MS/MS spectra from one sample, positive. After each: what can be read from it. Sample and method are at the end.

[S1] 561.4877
[121.1002,2] C9H13+
[137.1316,2] C10H17+
[139.1436,2]
[145.1031,2] C11H13+
[165.1615,1]
[179.1816,2] C13H23+
[193.2028,2]
[279.2397,2]
[291.2336,2] C19H31O2+
[292.3193,1]
[293.2519,2]
[294.2415,2]
[303.2673,2] C21H35O+
[307.2659,5] C20H35O2+
[308.2668,2]
[321.2711,2]
[391.3578,3] C26H47O2+
[405.3723,5] C27H49O2+
[417.3393,1] C27H45O3+
[419.3828,3]
[421.3349,2] C26H45O4+
[431.3832,3]
[433.4089,3] C29H53O2+
[435.3451,2] C27H47O4+
[449.3636,3] C28H49O4+
[463.3796,2] C29H51O4+ loss of C7H14
[523.4521,2]
[525.4691,3] C36H61O2+ loss of 2 H2O
[526.4736,3]
[541.4641,5]
[542.4526,2]
[543.4772,10] C36H63O3+ loss of H2O
[544.4825,5]
[545.5001,2]
[559.4709,19]
[561.4883,100] C36H65O4+ precursor
What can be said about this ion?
Ion formula probably C36H65O4+. A better scan would help confirm this. Estimated probability 0.79. tR 356 s.

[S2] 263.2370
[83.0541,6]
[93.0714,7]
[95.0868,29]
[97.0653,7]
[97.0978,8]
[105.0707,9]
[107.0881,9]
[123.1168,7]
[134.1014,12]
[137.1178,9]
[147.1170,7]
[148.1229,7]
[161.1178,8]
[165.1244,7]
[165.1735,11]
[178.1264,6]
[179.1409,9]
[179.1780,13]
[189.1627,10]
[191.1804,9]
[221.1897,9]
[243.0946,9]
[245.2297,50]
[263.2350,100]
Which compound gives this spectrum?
Ion formula probably C18H31O+. May be an in-source fragment. tR 357 s.

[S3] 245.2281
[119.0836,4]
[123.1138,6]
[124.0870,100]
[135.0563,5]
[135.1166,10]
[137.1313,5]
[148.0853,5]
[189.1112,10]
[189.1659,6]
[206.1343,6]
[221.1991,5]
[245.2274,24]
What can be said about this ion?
Ion formula probably C18H29+. Another ion of the same compound would help confirm this. Some main peaks are unassigned, so the spectrum may be mixed. tR 360 s.

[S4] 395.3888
[83.0886,30]
[85.1029,89] C6H13+
[97.1036,73]
[99.1189,17]
[101.0634,19]
[109.1015,29] C8H13+
[111.0795,41] C7H11O+
[111.1189,70]
[112.0861,27]
[113.1344,32] C8H17+
[121.1025,44] C9H13+
[129.0906,18] C7H13O2+
[135.1162,21] C10H15+
[139.1126,33] C9H15O+
[149.1339,48] C11H17+
[153.1286,71] C10H17O+
[155.1846,26]
[163.1486,26] C12H19+
[167.1428,48] C11H19O+
[181.1579,21] C12H21O+
[183.2072,24]
[199.1771,17]
[205.1932,40] C15H25+
[213.1860,26] C13H25O2+
[223.2108,18]
[233.2300,18]
[237.2203,21] C16H29O+
[247.2463,34]
[265.2490,34]
[269.2489,30] C17H33O2+
[275.2733,39]
[279.2721,33]
[289.2905,25]
[359.3692,99] C26H47+ loss of 2 H2O
[360.3705,54]
[377.3771,100] C26H49O+ loss of H2O
Best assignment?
Ion formula probably C26H51O2+. Class: Fatty Acyls. Estimated probability 0.57. tR 360 s.

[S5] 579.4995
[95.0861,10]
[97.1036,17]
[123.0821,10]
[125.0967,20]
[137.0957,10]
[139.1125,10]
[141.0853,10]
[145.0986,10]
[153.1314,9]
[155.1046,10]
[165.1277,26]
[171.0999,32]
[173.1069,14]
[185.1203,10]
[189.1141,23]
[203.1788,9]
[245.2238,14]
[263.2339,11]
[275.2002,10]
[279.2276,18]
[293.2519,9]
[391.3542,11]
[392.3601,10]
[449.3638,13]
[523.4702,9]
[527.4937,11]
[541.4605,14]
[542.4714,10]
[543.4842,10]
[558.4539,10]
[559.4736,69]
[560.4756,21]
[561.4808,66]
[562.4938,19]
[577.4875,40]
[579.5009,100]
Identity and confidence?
Ion formula probably C36H67O5+. A better scan would help confirm this. tR 360 s.

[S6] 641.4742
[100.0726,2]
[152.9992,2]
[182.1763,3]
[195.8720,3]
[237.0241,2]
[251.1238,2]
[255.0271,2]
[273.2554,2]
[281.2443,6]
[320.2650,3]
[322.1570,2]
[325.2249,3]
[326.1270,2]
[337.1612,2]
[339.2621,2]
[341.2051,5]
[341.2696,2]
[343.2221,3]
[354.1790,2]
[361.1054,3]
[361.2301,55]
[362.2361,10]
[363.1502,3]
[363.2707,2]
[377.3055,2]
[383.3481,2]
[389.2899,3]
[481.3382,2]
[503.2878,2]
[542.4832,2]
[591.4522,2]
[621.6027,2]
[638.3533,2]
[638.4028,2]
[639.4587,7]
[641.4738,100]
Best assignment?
Ion formula probably C40H65O6+. A better scan would help confirm this. tR 361 s.

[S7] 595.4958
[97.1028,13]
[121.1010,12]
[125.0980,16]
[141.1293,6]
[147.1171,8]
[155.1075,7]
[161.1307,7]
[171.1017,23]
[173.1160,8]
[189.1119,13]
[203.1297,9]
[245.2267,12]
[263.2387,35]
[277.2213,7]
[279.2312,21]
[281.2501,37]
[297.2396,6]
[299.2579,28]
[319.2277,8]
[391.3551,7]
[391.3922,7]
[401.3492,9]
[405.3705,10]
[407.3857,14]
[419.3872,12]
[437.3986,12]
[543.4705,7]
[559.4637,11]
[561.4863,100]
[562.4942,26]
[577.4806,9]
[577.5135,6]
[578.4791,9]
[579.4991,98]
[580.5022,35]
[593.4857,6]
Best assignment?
Ion formula probably C36H67O6+. Another ion of the same compound would help confirm this. tR 362 s.

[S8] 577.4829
[125.0947,7] C8H13O+
[141.1307,8]
[171.1011,10] C9H15O3+
[173.1311,7] C13H17+
[189.1155,10]
[203.1315,10]
[263.2405,14]
[279.2354,16]
[281.2502,10] C18H33O2+
[291.2237,7]
[297.2496,9]
[391.3574,13] C26H47O2+
[401.3428,7] C27H45O2+
[403.3686,8]
[405.3759,16] C27H49O2+
[415.3582,8] C28H47O2+
[417.3668,7]
[436.3487,7]
[463.3774,7] C29H51O4+
[477.3892,12] C30H53O4+
[478.4024,8]
[513.4679,10] C35H61O2+ loss of CH2O2 + H2O
[514.4731,12]
[523.4445,20]
[524.4594,9]
[525.4626,12]
[541.4620,58] C36H61O3+ loss of 2 H2O
[542.4604,21]
[543.4772,8]
[557.4547,10]
[559.4734,100] C36H63O4+ loss of H2O
[560.4759,38]
[561.4871,51]
[562.4903,15]
[575.4677,19]
[577.4828,26] C36H65O5+ precursor
Which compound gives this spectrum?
Ion formula probably C36H65O5+. Estimated probability 0.80. tR 363 s.

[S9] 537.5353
[83.0903,3]
[137.1324,2]
[157.1471,2]
[181.1612,3]
[185.1169,2]
[201.8683,3]
[231.2156,4]
[241.0941,2]
[265.8582,3]
[266.2173,3]
[281.2957,26] C18H37N2+
[282.0370,2]
[282.2802,100] C18H36NO+
[283.2824,31]
[284.2992,3]
[287.1605,3]
[299.3067,46] C18H39N2O+
[300.3060,13]
[301.3198,2]
[309.3227,3]
[318.7953,2]
[343.2942,3]
[364.7863,3]
[385.3024,2]
[391.0143,3]
[471.4697,3]
[481.4372,3]
[489.8130,2]
[491.3575,4]
[499.3364,2]
[499.3765,6]
[519.5325,2]
[534.4648,5]
[535.2629,2]
[535.4841,5]
[537.5353,58] C34H69N2O2+ precursor
What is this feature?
Tentatively N-[2-(hexadecanoylamino)ethyl]hexadecanamide, CCCCCCCCCCCCCCCC(=O)NCCNC(=O)CCCCCCCCCCCCCCC or a related isomer (C34H68N2O2, [M+H]+). Class: Fatty Acyls. A better scan would help confirm this. Estimated probability 0.63. tR 363 s.
Structure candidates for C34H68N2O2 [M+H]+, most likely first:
- N-[2-(hexadecanoylamino)ethyl]hexadecanamide, CCCCCCCCCCCCCCCC(=O)NCCNC(=O)CCCCCCCCCCCCCCC (0.63)
- not listed (0.37)

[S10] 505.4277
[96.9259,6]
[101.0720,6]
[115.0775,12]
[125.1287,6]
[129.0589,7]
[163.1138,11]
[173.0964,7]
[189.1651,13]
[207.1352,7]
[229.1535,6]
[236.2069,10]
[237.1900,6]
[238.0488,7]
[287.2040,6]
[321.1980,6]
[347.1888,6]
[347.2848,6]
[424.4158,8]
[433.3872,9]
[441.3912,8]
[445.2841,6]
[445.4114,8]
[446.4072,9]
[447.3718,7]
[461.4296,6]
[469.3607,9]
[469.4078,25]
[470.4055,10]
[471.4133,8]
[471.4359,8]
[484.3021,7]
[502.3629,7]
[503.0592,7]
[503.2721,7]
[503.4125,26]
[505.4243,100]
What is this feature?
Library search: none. No formula scored well. Mass differences fit H2S to 471.4359, 2 H2O to 469.4078. Fragments with one fitting formula: 101.0720 C4H9N2O+. tR 363 s.

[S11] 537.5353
[119.0834,2]
[125.0205,2]
[193.1586,1]
[219.2115,2]
[227.0752,1]
[256.2692,4]
[257.2231,1]
[260.2488,2]
[267.0120,1]
[276.1237,2]
[281.2937,26] C18H37N2+
[282.2798,100] C18H36NO+
[283.2808,21]
[284.2878,4]
[299.2457,2]
[299.3067,53] C18H39N2O+
[299.3546,2]
[300.3088,16]
[311.3189,1]
[325.2252,2]
[345.9156,1]
[366.1770,2]
[391.1961,2]
[395.2807,1]
[397.1980,1]
[404.3289,2]
[404.6729,1]
[461.3007,1]
[495.2775,1]
[501.4683,3]
[517.4207,2]
[519.4871,2]
[519.5275,2]
[534.4601,2]
[535.2592,2]
[537.5369,63] C34H69N2O2+ precursor
What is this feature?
Tentatively N-[2-(hexadecanoylamino)ethyl]hexadecanamide, CCCCCCCCCCCCCCCC(=O)NCCNC(=O)CCCCCCCCCCCCCCC or a related isomer (C34H68N2O2, [M+H]+). Class: Fatty Acyls. Estimated probability 0.66. tR 364 s.
Structure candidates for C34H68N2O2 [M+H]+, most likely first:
- N-[2-(hexadecanoylamino)ethyl]hexadecanamide, CCCCCCCCCCCCCCCC(=O)NCCNC(=O)CCCCCCCCCCCCCCC (0.66)
- not listed (0.34)

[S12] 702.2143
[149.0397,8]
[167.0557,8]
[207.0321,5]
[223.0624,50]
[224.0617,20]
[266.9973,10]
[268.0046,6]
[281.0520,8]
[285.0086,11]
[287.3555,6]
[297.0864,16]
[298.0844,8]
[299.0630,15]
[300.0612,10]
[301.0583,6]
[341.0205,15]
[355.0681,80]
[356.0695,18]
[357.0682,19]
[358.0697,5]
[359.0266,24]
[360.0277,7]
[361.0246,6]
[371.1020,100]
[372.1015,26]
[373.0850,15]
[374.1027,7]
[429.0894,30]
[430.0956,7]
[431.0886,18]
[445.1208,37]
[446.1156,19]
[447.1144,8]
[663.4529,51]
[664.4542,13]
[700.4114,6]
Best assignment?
Reads as siloxane background ion. Estimated probability 0.95. tR 364 s.

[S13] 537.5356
[115.0787,1]
[139.1145,1]
[175.1531,1]
[241.0167,1]
[254.2466,2]
[281.2935,32] C18H37N2+
[282.1959,1]
[282.2791,100] C18H36NO+
[283.2817,21]
[284.2872,4]
[295.1965,2]
[296.1329,1]
[299.3055,47] C18H39N2O+
[300.3098,8]
[325.2926,2]
[331.1678,1]
[375.7821,1]
[408.8925,1]
[420.1034,1]
[423.1964,1]
[483.4402,2]
[484.3961,1]
[489.8099,2]
[496.9879,2]
[499.4421,1]
[501.4706,1]
[503.4487,1]
[519.5330,1]
[520.5293,2]
[523.4356,1]
[527.5456,1]
[529.9603,1]
[534.4479,3]
[535.3382,1]
[535.4595,3]
[537.5377,75] C34H69N2O2+ precursor
Which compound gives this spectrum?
Tentatively N-[2-(hexadecanoylamino)ethyl]hexadecanamide, CCCCCCCCCCCCCCCC(=O)NCCNC(=O)CCCCCCCCCCCCCCC or a related isomer (C34H68N2O2, [M+H]+). Class: Fatty Acyls. Estimated probability 0.66. tR 365 s.
Structure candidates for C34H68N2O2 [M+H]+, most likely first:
- N-[2-(hexadecanoylamino)ethyl]hexadecanamide, CCCCCCCCCCCCCCCC(=O)NCCNC(=O)CCCCCCCCCCCCCCC (0.66)
- not listed (0.34)

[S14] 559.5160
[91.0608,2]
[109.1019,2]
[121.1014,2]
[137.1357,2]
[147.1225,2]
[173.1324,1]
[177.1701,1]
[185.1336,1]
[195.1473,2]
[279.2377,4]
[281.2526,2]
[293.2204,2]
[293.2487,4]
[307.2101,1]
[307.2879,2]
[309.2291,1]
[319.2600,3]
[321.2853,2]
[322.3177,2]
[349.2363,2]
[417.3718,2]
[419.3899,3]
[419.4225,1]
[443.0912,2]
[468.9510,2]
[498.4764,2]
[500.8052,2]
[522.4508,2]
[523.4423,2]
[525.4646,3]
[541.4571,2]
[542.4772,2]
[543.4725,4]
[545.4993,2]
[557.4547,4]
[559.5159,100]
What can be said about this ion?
Ion formula C34H68N2NaO2+; adduct and structure open. Another ion of the same compound would help confirm this. tR 365 s.

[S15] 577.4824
[125.0966,9] C8H13O+
[141.1266,7] C9H17O+
[147.1145,7]
[171.1025,11] C9H15O3+
[175.1480,7] C13H19+
[179.1447,11] C12H19O+
[189.1114,13] C9H17O4+
[247.2423,7] C18H31+
[263.2310,9]
[265.2164,11] C17H29O2+
[279.2312,24] C18H31O2+
[280.2395,8]
[307.2579,8]
[391.3544,22] C26H47O2+
[404.3564,8]
[405.3354,7] C26H45O3+
[405.3710,31] C27H49O2+
[406.3669,8]
[411.3219,7]
[419.3907,17] C28H51O2+
[431.3748,8] C25H51O5+
[449.3636,21] C28H49O4+
[477.3913,13] C30H53O4+
[505.4442,7] C36H57O+ loss of H8O4
[523.4693,7] C33H63O4+ loss of C3H2O
[541.4597,23] C36H61O3+ loss of 2 H2O
[542.4717,12]
[543.4769,13]
[557.4571,10]
[559.4718,100] C36H63O4+ loss of H2O
[560.4769,29]
[561.4844,37]
[562.4917,14]
[575.4612,27]
[575.5063,19]
[577.4802,40] C36H65O5+ precursor
What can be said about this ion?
Ion formula probably C36H65O5+. Estimated probability 0.59. tR 365 s.

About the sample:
Source: Homo sapiens
Instrument: maXis
Preparation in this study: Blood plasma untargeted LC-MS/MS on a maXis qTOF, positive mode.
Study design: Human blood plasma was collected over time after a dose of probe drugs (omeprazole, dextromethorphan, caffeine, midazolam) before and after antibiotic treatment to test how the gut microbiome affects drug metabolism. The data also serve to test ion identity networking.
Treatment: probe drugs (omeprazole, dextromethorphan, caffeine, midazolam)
Method: LC-MS/MS positive mode maXis
Time: 360 min after dosing
Material: blood plasma
Clinical group: after antibiotics
Data set: INN - Drug Metabolism Blood
